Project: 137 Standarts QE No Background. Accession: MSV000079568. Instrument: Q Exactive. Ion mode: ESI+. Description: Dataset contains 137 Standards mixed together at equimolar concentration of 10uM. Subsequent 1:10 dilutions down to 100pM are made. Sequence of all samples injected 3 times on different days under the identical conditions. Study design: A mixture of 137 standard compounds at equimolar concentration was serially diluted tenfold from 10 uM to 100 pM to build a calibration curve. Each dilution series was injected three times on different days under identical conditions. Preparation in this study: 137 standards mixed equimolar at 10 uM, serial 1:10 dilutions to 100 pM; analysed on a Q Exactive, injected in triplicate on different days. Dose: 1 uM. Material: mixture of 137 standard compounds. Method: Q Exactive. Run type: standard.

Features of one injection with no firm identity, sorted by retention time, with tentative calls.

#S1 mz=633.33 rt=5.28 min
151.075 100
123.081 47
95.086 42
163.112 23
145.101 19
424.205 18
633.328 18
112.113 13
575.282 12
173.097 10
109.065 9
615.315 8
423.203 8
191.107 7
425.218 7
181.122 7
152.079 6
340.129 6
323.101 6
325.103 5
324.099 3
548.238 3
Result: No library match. No confident formula. Low-mass fragments fit 145.101 C11H13+, 123.081 C8H11O+, 95.086 C7H11+.

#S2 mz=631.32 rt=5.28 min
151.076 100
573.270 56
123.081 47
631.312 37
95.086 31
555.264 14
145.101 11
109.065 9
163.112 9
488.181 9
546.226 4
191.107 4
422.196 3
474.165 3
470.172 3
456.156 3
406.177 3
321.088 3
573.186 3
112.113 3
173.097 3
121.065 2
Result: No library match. No confident formula. Low-mass fragments fit 145.101 C11H13+, 123.081 C8H11O+, 95.086 C7H11+.

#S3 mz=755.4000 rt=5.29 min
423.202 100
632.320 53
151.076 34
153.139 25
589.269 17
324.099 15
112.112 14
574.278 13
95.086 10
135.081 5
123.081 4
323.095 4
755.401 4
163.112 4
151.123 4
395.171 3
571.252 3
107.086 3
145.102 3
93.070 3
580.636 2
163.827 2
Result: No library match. No confident formula. Low-mass fragments fit 153.139 C9H17N2+, 112.112 C7H14N+, 95.086 C7H11+.

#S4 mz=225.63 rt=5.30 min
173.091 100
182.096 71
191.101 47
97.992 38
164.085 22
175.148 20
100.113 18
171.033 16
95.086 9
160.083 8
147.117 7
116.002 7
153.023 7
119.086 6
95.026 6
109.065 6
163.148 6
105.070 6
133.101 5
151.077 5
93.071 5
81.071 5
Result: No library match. No confident formula.

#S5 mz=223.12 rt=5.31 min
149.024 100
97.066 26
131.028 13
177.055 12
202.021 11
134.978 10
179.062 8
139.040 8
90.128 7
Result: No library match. No confident formula.

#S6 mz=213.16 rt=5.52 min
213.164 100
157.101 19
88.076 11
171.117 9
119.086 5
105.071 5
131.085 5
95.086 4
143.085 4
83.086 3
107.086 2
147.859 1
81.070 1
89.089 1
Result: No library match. No confident formula. Low-mass fragments fit 119.086 C9H11+, 95.086 C7H11+, 88.076 C4H10NO+.

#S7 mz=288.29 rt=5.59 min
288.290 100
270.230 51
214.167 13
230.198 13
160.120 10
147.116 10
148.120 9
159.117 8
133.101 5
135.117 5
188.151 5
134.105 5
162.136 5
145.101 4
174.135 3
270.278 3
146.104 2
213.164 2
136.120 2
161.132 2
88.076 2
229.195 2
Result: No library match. No confident formula.

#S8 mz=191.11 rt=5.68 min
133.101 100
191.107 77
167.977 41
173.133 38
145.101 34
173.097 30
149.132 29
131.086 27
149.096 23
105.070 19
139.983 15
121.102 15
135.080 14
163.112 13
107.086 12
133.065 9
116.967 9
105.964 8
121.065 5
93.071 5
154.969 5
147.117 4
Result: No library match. No confident formula.

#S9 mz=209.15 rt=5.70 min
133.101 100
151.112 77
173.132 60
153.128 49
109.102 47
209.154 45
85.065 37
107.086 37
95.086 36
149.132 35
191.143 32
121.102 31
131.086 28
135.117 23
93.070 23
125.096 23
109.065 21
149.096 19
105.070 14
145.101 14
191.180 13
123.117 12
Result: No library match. No confident formula. Low-mass fragments fit 85.065 C5H9O+.

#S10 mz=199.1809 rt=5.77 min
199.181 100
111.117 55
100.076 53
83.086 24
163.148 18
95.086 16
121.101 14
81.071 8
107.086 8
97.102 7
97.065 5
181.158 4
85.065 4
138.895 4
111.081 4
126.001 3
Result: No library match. No confident formula. Low-mass fragments fit 111.117 C8H15+, 100.076 C5H10NO+, 83.086 C6H11+.

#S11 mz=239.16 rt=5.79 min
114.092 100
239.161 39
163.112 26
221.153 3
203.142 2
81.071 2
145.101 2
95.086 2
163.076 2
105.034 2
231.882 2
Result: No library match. No confident formula.

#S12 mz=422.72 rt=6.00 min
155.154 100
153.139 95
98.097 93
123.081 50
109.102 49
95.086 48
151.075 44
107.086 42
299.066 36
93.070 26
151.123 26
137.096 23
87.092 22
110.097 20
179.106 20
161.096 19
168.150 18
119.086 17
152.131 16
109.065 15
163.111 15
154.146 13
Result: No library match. No confident formula. Low-mass fragments fit 155.154 C9H19N2+, 153.139 C9H17N2+, 98.097 C6H12N+.

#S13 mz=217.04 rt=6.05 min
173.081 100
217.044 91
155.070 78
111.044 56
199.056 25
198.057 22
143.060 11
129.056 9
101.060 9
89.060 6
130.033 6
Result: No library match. No confident formula. Low-mass fragments fit 155.070 C8H11O3+, 143.060 C9H7N2+, 129.056 C6H9O3+.

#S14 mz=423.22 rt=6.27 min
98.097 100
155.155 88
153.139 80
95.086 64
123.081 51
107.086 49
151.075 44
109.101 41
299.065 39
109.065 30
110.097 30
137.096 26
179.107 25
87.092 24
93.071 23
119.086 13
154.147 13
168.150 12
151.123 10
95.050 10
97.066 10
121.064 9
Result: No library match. No confident formula. Low-mass fragments fit 155.155 C9H19N2+, 153.139 C9H17N2+, 98.097 C6H12N+.

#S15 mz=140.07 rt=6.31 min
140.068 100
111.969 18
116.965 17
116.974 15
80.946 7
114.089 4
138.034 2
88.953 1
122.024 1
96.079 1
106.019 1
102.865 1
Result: Reads as inorganic or metal-containing ion. A better scan would help confirm this.

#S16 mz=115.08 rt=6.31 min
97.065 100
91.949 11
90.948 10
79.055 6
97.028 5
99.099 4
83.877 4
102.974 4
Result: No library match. No confident formula.

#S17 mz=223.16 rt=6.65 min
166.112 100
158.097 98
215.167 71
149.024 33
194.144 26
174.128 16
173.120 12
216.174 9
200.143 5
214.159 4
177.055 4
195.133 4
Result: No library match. No confident formula.

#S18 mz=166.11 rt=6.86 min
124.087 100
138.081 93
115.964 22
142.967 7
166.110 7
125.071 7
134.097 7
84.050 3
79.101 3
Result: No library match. No confident formula. Low-mass fragments fit 134.097 C9H12N+, 125.071 C6H9N2O+, 124.087 C6H10N3+.

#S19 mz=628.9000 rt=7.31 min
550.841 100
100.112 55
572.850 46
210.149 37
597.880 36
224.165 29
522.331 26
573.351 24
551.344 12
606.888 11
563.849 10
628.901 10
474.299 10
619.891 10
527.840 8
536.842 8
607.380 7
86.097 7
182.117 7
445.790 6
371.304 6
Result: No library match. No confident formula. Low-mass fragments fit 100.112 C6H14N+, 86.097 C5H12N+.

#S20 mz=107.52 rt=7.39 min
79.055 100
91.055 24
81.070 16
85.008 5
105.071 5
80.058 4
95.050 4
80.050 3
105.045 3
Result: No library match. No confident formula.

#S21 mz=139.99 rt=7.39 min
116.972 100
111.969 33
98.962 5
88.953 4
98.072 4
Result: Reads as inorganic or metal-containing ion.

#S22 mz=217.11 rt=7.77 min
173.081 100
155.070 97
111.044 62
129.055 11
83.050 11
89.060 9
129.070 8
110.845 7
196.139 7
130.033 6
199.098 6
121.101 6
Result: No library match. No confident formula. Low-mass fragments fit 121.101 C9H13+, 83.050 C5H7O+.
